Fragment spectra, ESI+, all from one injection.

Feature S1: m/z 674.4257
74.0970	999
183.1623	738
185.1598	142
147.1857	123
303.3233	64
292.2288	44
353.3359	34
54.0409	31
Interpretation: Small ions: 74.0970 C4H12N+. Tentative formulas, best first: C38H60NO9+ 0.23. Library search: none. Retention time: 11.3 min.

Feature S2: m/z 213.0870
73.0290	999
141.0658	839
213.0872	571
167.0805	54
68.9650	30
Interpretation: Ion C9H13N2O4+, likely [M+H]+ of C9H12N2O4; structure open. Retention time: 11.5 min.
Fragment ions: 73.0290 C3H5O2+ | 141.0658 C6H9N2O2+ loss of C3H4O2 | 213.0872 C9H13N2O4+ precursor
Ranked candidates for C9H12N2O4 [M+H]+: 3-[3-(2-carboxyethyl)imidazol-3-ium-1-yl]propanoic acid, O=C([O-])CC[n+]1ccn(CCC(=O)O)c1 15% | none of these 85%

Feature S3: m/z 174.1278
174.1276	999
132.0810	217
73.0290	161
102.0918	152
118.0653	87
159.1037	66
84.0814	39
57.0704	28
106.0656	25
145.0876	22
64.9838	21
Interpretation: [M+H]+ of C12H15N; best candidate, uncertain: 2,2,4-Trimethyl-1,2-dihydroquinoline, CC1=CC(C)(C)Nc2ccccc21. The call may need more than this one scan. Retention time: 11.6 min.
Fragment ions: 57.0704 C4H9+ | 84.0814 C5H10N+ loss of C7H6 | 106.0656 C7H8N+ loss of C5H8 | 118.0653 C8H8N+ loss of C4H8 | 132.0810 C9H10N+ loss of C3H6 | 159.1037 C11H13N+• | 174.1276 C12H16N+ precursor
Ranked candidates for C12H15N [M+H]+: 2,2,4-Trimethyl-1,2-dihydroquinoline, CC1=CC(C)(C)Nc2ccccc21 51% | none of these 49%

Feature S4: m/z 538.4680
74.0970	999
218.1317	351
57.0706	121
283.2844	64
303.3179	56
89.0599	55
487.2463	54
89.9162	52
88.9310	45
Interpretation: Ion formula probably C29H64NO7+. This scan alone may not settle the call. Retention time: 11.2 min.
Fragment ions: 57.0706 C4H9+

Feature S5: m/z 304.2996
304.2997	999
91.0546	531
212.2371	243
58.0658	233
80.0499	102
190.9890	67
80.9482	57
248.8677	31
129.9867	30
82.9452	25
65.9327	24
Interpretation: [M]+ of C21H38N; a weak lead is Benzododecinium, CCCCCCCCCCCC[N+](C)(C)Cc1ccccc1 or something close to it. Retention time: 11.3 min.
Fragment ions: 58.0658 C3H8N+ | 80.0499 C5H6N+ | 91.0546 C7H7+ | 212.2371 C14H30N+ loss of C7H8 | 304.2997 C21H38N+ precursor
Ranked candidates for C21H38N [M]+: Benzododecinium, CCCCCCCCCCCC[N+](C)(C)Cc1ccccc1 68% | Cetylpyridinium, CCCCCCCCCCCCCCCC[n+]1ccccc1 6% | none of these 26%

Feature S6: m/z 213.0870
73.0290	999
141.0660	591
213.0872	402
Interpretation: Ion C9H13N2O4+, likely [M+H]+ of C9H12N2O4; structure open. Retention time: 11.6 min.
Fragment ions: 73.0290 C3H5O2+ | 141.0660 C6H9N2O2+ loss of C3H4O2 | 213.0872 C9H13N2O4+ precursor
Ranked candidates for C9H12N2O4 [M+H]+: 3-[3-(2-carboxyethyl)imidazol-3-ium-1-yl]propanoic acid, O=C([O-])CC[n+]1ccn(CCC(=O)O)c1 15% | none of these 85%

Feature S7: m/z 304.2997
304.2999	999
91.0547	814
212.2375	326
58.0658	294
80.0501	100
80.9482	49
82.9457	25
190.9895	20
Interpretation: [M]+ of C21H38N; a weak lead is Benzododecinium, CCCCCCCCCCCC[N+](C)(C)Cc1ccccc1 or something close to it. Retention time: 11.4 min.
Fragment ions: 58.0658 C3H8N+ | 80.0501 C5H6N+ | 91.0547 C7H7+ | 212.2375 C14H30N+ loss of C7H8 | 304.2999 C21H38N+ precursor
Ranked candidates for C21H38N [M]+: Benzododecinium, CCCCCCCCCCCC[N+](C)(C)Cc1ccccc1 68% | Cetylpyridinium, CCCCCCCCCCCCCCCC[n+]1ccccc1 6% | none of these 26%

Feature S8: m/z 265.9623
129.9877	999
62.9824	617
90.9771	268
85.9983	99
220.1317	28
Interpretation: Reads as inorganic or metal-containing ion. Retention time: 11.8 min.

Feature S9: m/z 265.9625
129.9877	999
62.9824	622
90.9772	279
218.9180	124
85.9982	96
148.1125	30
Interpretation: Reads as inorganic or metal-containing ion. Retention time: 11.7 min.

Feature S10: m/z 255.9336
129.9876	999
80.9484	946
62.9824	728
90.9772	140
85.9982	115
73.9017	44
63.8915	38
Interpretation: Reads as inorganic or metal-containing ion. Retention time: 11.7 min.

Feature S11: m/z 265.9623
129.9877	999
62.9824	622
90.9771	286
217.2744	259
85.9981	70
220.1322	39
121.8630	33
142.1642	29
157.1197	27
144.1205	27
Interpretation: Reads as inorganic or metal-containing ion. Retention time: 11.6 min.

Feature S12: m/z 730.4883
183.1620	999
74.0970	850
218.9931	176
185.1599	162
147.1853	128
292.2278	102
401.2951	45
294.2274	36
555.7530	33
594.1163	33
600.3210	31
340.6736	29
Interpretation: Tentative formulas, best first: C42H68NO9+ 0.53. Top candidate: [M+H]+ of C42H67NO9. Assuming C42H68NO9+: fragments: 292.2278 C18H30NO2+, 74.0970 C4H12N+. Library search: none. Retention time: 11.5 min.

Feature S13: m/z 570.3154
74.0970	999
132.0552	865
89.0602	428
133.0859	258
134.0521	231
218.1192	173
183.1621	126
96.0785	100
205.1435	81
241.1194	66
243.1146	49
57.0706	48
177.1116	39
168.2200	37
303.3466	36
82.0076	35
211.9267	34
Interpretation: Small ions: 133.0859 C6H13O3+, 89.0602 C4H9O2+, 74.0970 C4H12N+. Commonly read as 133.0859 (polyethylene glycol unit), 89.0602 (polyethylene glycol unit), though other structures fit. No formula scored well. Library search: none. Retention time: 11.3 min.

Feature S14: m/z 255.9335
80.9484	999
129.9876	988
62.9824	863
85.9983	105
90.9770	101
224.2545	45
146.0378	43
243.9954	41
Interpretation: Reads as inorganic or metal-containing ion. Retention time: 11.8 min.

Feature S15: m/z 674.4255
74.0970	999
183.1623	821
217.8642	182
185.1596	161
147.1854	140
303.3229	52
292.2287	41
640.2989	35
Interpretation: Small ions: 74.0970 C4H12N+. Tentative formulas, best first: C38H60NO9+ 0.20. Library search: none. Retention time: 11.2 min.

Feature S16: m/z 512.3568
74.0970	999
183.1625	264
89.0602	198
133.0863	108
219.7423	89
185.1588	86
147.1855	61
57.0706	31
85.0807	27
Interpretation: Small ions: 133.0863 C6H13O3+, 89.0602 C4H9O2+, 74.0970 C4H12N+. Commonly read as 89.0602 (polyethylene glycol unit), though other structures fit. Tentative formulas, best first: C28H50NO7+ 0.21. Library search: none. Retention time: 11.3 min.

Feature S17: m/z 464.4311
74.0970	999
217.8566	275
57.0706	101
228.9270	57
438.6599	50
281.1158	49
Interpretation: The ion is C26H58NO5+. Class: Organooxygen compounds. This scan alone may not settle the call. Retention time: 11.8 min.
Fragment ions: 57.0706 C4H9+

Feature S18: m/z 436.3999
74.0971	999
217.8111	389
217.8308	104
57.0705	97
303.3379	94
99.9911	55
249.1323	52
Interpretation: Ion formula probably C24H54NO5+. This scan alone may not settle the call. Retention time: 11.6 min.
Fragment ions: 57.0705 C4H9+

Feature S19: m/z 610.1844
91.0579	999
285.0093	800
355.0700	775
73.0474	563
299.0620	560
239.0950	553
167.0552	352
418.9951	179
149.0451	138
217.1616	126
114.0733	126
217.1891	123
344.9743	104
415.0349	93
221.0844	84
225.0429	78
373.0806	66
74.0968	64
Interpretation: Reads as siloxane background ion. Retention time: 11.6 min.

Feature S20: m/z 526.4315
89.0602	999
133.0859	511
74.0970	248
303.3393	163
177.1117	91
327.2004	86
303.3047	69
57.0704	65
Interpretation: Ion formula probably C27H60NO8+. Retention time: 11.3 min.
Fragment ions: 57.0704 C4H9+

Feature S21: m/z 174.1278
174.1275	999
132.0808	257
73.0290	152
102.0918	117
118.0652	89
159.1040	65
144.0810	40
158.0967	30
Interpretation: [M+H]+ of C12H15N, probably 2,2,4-Trimethyl-1,2-dihydroquinoline, CC1=CC(C)(C)Nc2ccccc21. Class: Quinolines and derivatives. Retention time: 11.7 min.
Fragment ions: 118.0652 C8H8N+ loss of C4H8 | 132.0808 C9H10N+ loss of C3H6 | 144.0810 C10H10N+ loss of C2H6 | 158.0967 C11H12N+ loss of CH4 | 159.1040 C11H13N+• | 174.1275 C12H16N+ precursor
Ranked candidates for C12H15N [M+H]+: 2,2,4-Trimethyl-1,2-dihydroquinoline, CC1=CC(C)(C)Nc2ccccc21 76% | none of these 24%

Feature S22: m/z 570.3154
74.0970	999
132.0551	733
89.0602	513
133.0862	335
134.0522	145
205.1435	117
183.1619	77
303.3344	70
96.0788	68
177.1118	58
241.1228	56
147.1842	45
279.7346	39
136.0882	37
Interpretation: Small ions: 133.0862 C6H13O3+, 89.0602 C4H9O2+, 74.0970 C4H12N+. Commonly read as 133.0862 (polyethylene glycol unit), 89.0602 (polyethylene glycol unit), though other structures fit. Tentative formulas, best first: C27H50NNaO8P+ 0.10. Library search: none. Retention time: 11.2 min.

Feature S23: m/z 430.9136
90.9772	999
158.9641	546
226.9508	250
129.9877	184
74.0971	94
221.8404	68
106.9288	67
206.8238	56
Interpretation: Probably not a sample metabolite as such: salt cluster ion, C6H6O12Na7+. Retention time: 11.7 min.

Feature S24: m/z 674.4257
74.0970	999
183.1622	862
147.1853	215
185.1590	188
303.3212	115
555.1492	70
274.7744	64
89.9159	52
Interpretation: Small ions: 74.0970 C4H12N+. Tentative formulas, best first: C38H60NO9+ 0.30. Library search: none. Retention time: 11.4 min.

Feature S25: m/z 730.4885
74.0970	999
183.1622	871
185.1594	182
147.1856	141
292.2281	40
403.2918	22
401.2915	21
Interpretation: Small ions: 74.0970 C4H12N+. Tentative formulas, best first: C42H68NO9+ 0.50. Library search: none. Retention time: 11.2 min.

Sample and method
Source given for the study: environmental samples
MS platform: Q Exactive
This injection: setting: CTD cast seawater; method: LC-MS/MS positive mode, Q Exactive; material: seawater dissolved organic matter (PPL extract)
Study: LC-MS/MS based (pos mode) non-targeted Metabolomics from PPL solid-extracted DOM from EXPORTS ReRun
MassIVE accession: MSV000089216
